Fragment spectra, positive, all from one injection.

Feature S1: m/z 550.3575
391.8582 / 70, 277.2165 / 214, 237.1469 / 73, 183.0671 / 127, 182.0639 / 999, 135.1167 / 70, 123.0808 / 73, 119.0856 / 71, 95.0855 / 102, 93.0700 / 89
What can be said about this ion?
By mass alone: 135.1167 C10H15+, 123.0808 C8H11O+, 119.0856 C9H11+, 95.0855 C7H11+, 93.0700 C7H9+. Elutes at 251 s.

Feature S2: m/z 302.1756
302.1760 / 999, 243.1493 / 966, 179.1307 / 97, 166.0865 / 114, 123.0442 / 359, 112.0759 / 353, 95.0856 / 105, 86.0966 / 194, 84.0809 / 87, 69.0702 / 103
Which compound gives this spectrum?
Ion C18H24NO3+, likely [M+H]+ of C18H23NO3; structure open. Elutes at 241 s.
Annotated peaks: 69.0702 C5H9+; 84.0809 C5H10N+; 86.0966 C5H12N+; 95.0856 C7H11+; 112.0759 C6H10NO+ loss of C12H14O2; 123.0442 C7H7O2+ loss of C11H17NO; 166.0865 C9H12NO2+ loss of C9H12O; 179.1307 C11H17NO+•; 302.1760 C18H24NO3+ precursor
Ranked candidates for C18H23NO3 [M+H]+: 17% O=C(C=CC=CCCc1ccc(O)c(O)c1)N1CCCCC1 (in silico); 83% other

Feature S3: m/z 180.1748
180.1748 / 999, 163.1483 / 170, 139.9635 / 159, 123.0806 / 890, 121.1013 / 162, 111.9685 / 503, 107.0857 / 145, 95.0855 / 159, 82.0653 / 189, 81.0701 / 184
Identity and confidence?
Composition C12H22N+; not identified further. May be an in-source fragment. Elutes at 230 s.

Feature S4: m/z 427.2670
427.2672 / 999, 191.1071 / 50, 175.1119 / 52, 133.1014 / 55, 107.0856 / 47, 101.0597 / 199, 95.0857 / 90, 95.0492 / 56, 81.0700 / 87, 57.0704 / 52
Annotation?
Best ion formula, uncertain: C21H40NaO7+. This ion alone may not settle the call. Elutes at 249 s.
Annotated peaks: 57.0704 C4H9+; 81.0700 C6H9+; 95.0492 C6H7O+; 95.0857 C7H11+; 101.0597 C5H9O2+; 107.0856 C8H11+; 133.1014 C10H13+; 175.1119 C12H15O+; 191.1071 C12H15O2+; 427.2672 C21H40NaO7+ precursor

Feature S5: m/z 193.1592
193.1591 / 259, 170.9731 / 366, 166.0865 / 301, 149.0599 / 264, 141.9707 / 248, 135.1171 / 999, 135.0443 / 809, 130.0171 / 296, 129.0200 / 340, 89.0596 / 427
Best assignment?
Best ion formula, uncertain: C13H21O+. May be an in-source fragment. Some main peaks are unassigned, so the spectrum may be mixed. Elutes at 256 s.

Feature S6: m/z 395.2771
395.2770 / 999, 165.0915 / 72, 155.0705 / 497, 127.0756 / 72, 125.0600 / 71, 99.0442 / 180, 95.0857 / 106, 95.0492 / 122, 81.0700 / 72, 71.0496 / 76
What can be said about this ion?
By mass alone: 165.0915 C10H13O2+, 155.0705 C8H11O3+, 127.0756 C7H11O2+, 125.0600 C7H9O2+, 99.0442 C5H7O2+, 95.0857 C7H11+, 95.0492 C6H7O+, 81.0700 C6H9+, 71.0496 C4H7O+. Tentative formulas, best first: C21H40NaO5+ (87% of fragment height). Elutes at 252 s.

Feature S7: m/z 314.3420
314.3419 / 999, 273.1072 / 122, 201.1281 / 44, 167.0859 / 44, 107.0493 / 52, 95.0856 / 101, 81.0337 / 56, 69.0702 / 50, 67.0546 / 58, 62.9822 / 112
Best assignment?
By mass alone: 107.0493 C7H7O+, 95.0856 C7H11+, 81.0337 C5H5O+, 69.0702 C5H9+, 67.0546 C5H7+. Elutes at 262 s.

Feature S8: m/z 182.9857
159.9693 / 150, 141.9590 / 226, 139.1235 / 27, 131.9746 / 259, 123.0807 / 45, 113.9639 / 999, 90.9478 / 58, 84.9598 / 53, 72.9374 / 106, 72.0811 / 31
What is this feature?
Reads as inorganic or metal-containing ion. Elutes at 244 s.

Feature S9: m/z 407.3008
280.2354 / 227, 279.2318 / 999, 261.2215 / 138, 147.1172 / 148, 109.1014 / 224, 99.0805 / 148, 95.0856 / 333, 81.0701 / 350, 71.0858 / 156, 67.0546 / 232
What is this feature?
Ion C21H43O7+, likely [M+H]+ of C21H42O7; structure open. Elutes at 232 s.
Annotated peaks: 67.0546 C5H7+; 71.0858 C5H11+; 81.0701 C6H9+; 95.0856 C7H11+; 99.0805 C6H11O+; 109.1014 C8H13+; 147.1172 C11H15+; 261.2215 C18H29O+ loss of C3H14O6; 279.2318 C18H31O2+ loss of C3H12O5

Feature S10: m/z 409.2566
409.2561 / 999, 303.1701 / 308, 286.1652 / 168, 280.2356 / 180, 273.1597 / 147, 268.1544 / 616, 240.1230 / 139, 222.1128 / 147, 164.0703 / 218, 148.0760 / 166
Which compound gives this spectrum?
Best ion formula, uncertain: C21H38NaO6+. A better scan would help confirm this. Some main peaks are unassigned, so the spectrum may be mixed. Elutes at 231 s.

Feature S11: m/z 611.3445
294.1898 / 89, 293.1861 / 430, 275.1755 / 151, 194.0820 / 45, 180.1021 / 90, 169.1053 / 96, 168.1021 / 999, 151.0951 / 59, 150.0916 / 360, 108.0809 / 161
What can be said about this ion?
Best ion formula, uncertain: C33H47N4O7+. Elutes at 235 s.
Annotated peaks: 108.0809 C7H10N+; 150.0916 C9H12NO+; 168.1021 C9H14NO2+; 180.1021 C10H14NO2+; 194.0820 C10H12NO3+; 275.1755 C16H23N2O2+; 293.1861 C16H25N2O3+

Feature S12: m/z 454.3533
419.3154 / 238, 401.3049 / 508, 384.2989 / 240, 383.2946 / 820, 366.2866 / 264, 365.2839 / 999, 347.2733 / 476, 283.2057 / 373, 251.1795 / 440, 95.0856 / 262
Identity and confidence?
Ion C26H48NO5+, likely [M+NH4]+ of C26H44O5; structure open. Elutes at 235 s.
Annotated peaks: 95.0856 C7H11+; 365.2839 C26H37O+ loss of H11NO4; 383.2946 C26H39O2+ loss of H9NO3; 401.3049 C26H41O3+ loss of 2 H2O + NH3; 419.3154 C26H43O4+ loss of H2O + NH3

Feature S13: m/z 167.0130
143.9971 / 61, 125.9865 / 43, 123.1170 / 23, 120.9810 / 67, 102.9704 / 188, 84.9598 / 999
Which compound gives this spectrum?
Reads as inorganic or metal-containing ion. Elutes at 233 s.

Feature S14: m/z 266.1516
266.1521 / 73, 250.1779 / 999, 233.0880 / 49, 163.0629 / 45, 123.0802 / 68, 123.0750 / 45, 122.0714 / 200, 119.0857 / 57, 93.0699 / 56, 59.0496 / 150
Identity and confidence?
Composition C13H25KNO2+; not identified further. This ion alone may not settle the call. Some main peaks are unassigned, so the spectrum may be mixed. Elutes at 248 s.

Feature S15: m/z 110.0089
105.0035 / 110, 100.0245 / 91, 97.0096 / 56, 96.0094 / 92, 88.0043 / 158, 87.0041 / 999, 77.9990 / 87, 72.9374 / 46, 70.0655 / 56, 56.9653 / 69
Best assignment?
Probably not a sample metabolite as such: magnesium adduct ion, MgC3H4NO2+. Elutes at 243 s.

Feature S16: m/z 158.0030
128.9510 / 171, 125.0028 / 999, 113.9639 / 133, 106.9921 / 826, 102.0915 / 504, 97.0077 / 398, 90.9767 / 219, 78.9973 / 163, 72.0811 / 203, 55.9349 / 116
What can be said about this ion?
No annotation. Elutes at 244 s.

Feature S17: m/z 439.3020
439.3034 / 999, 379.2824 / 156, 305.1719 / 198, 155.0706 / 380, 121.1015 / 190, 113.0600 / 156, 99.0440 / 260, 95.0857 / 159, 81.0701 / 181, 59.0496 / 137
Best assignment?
Mass differences fit C2H4O2 to 379.2824. By mass alone: 155.0706 C8H11O3+, 121.1015 C9H13+, 113.0600 C6H9O2+, 99.0440 C5H7O2+, 95.0857 C7H11+, 81.0701 C6H9+, 59.0496 C3H7O+. Elutes at 253 s.

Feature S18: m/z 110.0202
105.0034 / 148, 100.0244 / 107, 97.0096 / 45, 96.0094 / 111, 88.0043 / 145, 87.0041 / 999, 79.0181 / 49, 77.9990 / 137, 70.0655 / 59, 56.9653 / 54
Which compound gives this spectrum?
Probably not a sample metabolite as such: magnesium adduct ion, MgC2H4N3O+. Elutes at 244 s.

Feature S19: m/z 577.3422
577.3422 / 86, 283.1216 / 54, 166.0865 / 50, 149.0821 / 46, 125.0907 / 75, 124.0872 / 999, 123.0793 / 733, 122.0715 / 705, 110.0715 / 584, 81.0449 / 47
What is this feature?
By mass alone: 166.0865 C9H12NO2+, 124.0872 C6H10N3+, 122.0715 C6H8N3+, 110.0715 C5H8N3+. Tentative formulas, best first: C30H49N4O5S+ (79% of fragment height). Elutes at 241 s.

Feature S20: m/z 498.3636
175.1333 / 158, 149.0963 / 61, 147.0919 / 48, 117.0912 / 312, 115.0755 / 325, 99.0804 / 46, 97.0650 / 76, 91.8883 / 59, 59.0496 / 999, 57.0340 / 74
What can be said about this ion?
Ion C24H52NO9+, likely [M+NH4]+ of C24H48O9; structure open. Likely class: Organooxygen compounds. Elutes at 246 s.
Annotated peaks: 57.0340 C3H5O+; 59.0496 C3H7O+; 97.0650 C6H9O+; 99.0804 C6H11O+; 115.0755 C6H11O2+; 117.0912 C6H13O2+; 149.0963 C10H13O+; 175.1333 C9H19O3+

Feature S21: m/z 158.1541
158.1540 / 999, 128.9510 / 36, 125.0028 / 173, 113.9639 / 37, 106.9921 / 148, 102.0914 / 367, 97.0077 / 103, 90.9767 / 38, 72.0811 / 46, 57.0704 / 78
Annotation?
Composition C9H20NO+; not identified further. Elutes at 248 s.

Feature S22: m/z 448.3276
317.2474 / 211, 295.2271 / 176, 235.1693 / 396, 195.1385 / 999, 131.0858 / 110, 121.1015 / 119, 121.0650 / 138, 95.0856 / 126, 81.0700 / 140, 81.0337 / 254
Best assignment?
Best ion formula, uncertain: C23H46NO7+. This ion alone may not settle the call. Elutes at 239 s.
Annotated peaks: 81.0337 C5H5O+; 81.0700 C6H9+; 95.0856 C7H11+; 121.0650 C8H9O+; 121.1015 C9H13+; 131.0858 C10H11+; 195.1385 C12H19O2+; 235.1693 C15H23O2+; 317.2474 C21H33O2+ loss of C2H13NO5

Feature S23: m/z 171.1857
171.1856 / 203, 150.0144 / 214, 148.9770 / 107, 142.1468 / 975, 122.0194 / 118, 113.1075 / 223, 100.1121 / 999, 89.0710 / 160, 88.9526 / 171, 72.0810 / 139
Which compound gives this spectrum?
Ion C10H23N2+, likely [M+H]+ of C10H22N2; structure open. Elutes at 258 s.
Annotated peaks: 72.0810 C4H10N+ loss of C6H13N; 100.1121 C6H14N+ loss of C4H9N; 113.1075 C6H13N2+ loss of C4H10; 171.1856 C10H23N2+ precursor

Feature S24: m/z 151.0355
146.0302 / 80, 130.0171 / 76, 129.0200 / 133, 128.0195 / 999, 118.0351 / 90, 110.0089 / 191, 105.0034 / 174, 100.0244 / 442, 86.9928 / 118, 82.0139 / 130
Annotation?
Probably not a sample metabolite as such: magnesium adduct ion, MgC5H7N2O2+. Elutes at 236 s.

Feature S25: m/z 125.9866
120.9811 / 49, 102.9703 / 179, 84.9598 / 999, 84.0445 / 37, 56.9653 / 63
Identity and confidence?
Probably not a sample metabolite as such: calcium adduct ion, CaC3H4NO2+. Elutes at 261 s.

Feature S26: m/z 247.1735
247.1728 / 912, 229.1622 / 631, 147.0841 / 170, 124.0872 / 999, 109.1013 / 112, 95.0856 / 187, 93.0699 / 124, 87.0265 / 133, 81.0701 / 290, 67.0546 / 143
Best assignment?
Mass differences fit H2O to 229.1622. Elutes at 241 s.

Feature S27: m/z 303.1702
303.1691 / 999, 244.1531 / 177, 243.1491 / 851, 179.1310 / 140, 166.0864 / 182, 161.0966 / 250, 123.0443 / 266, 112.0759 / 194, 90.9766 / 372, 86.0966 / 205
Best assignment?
Ion C17H23N2O3+, likely [M+H]+ of C17H22N2O3; structure open. A better scan would help confirm this. Elutes at 240 s.
Annotated peaks: 86.0966 C5H12N+; 112.0759 C6H10NO+ loss of C11H13NO2; 123.0443 C7H7O2+ loss of C10H16N2O; 161.0966 C11H13O+ loss of C6H10N2O2; 166.0864 C9H12NO2+ loss of C8H11NO; 179.1310 C11H17NO+•; 243.1491 C15H19N2O+ loss of C2H4O2; 303.1691 C17H23N2O3+ precursor
Ranked candidates for C17H22N2O3 [M+H]+: 23% CCC1=C(C)C(=O)NC1=Cc1[nH]c(C)c(CCC(=O)O)c1C; 77% other

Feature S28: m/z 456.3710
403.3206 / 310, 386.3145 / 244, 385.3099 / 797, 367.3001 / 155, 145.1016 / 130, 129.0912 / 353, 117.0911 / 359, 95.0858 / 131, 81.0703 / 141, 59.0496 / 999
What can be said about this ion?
By mass alone: 145.1016 C11H13+, 129.0912 C7H13O2+, 117.0911 C6H13O2+, 95.0858 C7H11+, 81.0703 C6H9+, 59.0496 C3H7O+. Elutes at 250 s.

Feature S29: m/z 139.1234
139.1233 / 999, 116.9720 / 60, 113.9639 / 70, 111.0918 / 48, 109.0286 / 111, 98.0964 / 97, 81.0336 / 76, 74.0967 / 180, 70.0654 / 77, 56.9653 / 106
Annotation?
Best ion formula, uncertain: C8H15N2+. This spectrum alone may not be enough to confirm it. Elutes at 247 s.
Annotated peaks: 70.0654 C4H8N+ loss of C4H7N; 74.0967 C4H12N+ loss of C4H3N; 98.0964 C6H12N+ loss of C2H3N; 111.0918 C6H11N2+ loss of C2H4; 139.1233 C8H15N2+ precursor

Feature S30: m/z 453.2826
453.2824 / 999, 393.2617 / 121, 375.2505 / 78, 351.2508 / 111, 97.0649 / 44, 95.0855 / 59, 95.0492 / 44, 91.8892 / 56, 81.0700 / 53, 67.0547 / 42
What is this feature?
Best ion formula, uncertain: C23H42NaO7+. Elutes at 240 s.
Annotated peaks: 67.0547 C5H7+; 81.0700 C6H9+; 95.0492 C6H7O+; 95.0855 C7H11+; 97.0649 C6H9O+; 351.2508 C19H36NaO4+ loss of C4H6O3; 375.2505 C21H36NaO4+ loss of C2H6O3; 393.2617 C21H38NaO5+ loss of C2H4O2; 453.2824 C23H42NaO7+ precursor

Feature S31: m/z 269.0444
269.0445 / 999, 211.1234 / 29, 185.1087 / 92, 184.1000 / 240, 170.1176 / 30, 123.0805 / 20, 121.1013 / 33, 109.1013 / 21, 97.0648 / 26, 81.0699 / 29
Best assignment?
Not annotated. Elutes at 233 s.

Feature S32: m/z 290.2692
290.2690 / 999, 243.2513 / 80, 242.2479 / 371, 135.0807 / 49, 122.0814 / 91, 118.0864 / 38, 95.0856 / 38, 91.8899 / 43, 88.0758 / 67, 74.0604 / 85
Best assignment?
Best ion formula, uncertain: C16H36NO3+. Elutes at 255 s.
Annotated peaks: 74.0604 C3H8NO+; 88.0758 C4H10NO+; 95.0856 C7H11+ loss of C9H25NO3; 118.0864 C5H12NO2+ loss of C11H24O; 122.0814 C4H12NO3+ loss of C12H24; 242.2479 C15H32NO+ loss of CH4O2; 290.2690 C16H36NO3+ precursor
Ranked candidates for C16H32O3 [M+NH4]+: 7% 16-hydroxypalmitic acid, O=C(O)CCCCCCCCCCCCCCCO; 3% hydroxyhexadecanoate, CCCCCCCCCCCCCCC(O)C(=O)O; 90% other

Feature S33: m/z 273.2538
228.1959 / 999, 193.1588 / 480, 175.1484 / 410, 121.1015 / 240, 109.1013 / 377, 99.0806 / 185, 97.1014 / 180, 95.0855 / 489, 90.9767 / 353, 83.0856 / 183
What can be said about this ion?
Mass differences fit C2H7N to 228.1959. By mass alone: 109.1013 C8H13+, 99.0806 C6H11O+, 97.1014 C7H13+, 95.0855 C7H11+, 83.0856 C6H11+. Tentative formulas, best first: C15H33N2O2+ (69% of fragment height). Elutes at 242 s.

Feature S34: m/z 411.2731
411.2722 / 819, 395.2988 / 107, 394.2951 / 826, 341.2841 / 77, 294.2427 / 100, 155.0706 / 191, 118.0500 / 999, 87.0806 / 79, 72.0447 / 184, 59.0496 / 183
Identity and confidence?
Best ion formula, uncertain: C21H40NaO6+. This ion alone may not settle the call. Some main peaks are unassigned, so the spectrum may be mixed. Elutes at 260 s.
